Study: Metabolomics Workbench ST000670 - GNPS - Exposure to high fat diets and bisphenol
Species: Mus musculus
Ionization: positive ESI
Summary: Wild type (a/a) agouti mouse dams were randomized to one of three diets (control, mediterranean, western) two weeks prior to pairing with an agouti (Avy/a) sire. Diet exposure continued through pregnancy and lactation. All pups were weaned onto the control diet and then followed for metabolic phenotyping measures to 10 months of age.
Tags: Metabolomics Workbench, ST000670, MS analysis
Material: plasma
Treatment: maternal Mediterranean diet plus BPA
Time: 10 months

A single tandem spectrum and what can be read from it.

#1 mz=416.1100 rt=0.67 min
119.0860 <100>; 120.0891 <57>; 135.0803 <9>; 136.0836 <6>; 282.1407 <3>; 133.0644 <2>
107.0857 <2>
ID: Fragments with one fitting formula: 119.0860 C9H11+. Tentative formulas, best first: C20H22N3O3S2+, score 0.34.
